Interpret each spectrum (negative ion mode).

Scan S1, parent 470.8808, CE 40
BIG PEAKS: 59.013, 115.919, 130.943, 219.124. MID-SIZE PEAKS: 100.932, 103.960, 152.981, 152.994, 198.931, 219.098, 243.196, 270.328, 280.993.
Reads as inorganic or metal-containing ion. This scan alone may not settle the call. The spectrum may be mixed. Retention 7.8 min.

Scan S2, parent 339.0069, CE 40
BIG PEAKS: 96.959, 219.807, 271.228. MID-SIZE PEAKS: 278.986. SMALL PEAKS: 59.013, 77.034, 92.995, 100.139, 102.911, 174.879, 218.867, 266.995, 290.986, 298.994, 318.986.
Reads as inorganic or metal-containing ion. This scan alone may not settle the call. The spectrum may be mixed. Retention 7.8 min.

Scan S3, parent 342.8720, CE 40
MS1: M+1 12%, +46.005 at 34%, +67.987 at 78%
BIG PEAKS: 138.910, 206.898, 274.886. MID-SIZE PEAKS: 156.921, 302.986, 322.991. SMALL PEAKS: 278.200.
Reads as inorganic or metal-containing ion. Retention 7.8 min.

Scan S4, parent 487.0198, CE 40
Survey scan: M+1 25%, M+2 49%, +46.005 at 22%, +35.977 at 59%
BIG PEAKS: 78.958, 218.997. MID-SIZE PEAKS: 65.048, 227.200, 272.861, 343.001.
Reads as inorganic or metal-containing ion. This scan alone may not settle the call. Retention 7.8 min.

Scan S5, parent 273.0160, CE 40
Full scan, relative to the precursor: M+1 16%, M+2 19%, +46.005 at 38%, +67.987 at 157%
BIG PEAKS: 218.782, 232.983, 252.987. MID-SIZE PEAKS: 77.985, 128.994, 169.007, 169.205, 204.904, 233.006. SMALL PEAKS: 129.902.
Reads as inorganic or metal-containing ion. Retention 7.8 min.

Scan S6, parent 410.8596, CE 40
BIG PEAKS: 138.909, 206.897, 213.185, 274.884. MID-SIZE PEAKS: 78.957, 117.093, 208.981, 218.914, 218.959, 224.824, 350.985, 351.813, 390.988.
Reads as inorganic or metal-containing ion. The spectrum may be mixed. Retention 7.8 min.

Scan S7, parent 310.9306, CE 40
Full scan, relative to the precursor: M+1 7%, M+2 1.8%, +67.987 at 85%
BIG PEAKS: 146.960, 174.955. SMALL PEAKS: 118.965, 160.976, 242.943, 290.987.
Reads as inorganic or metal-containing ion. Retention 7.8 min.

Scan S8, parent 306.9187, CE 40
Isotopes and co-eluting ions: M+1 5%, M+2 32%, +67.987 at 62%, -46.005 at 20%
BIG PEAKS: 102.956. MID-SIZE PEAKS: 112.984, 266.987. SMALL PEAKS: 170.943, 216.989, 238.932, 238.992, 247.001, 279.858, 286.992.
Reads as inorganic or metal-containing ion. Retention 7.8 min.

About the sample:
Sample origin: Edwardsiella tarda
Acquired on: Agilent 6470A
Material: Bacterial cells
Medium: M9 minimal medium
Treatment: exogenous L-arginine
Time: 5 h
Strain: ATCC 15947
Sample metadata: sample source: Wild-type
Study: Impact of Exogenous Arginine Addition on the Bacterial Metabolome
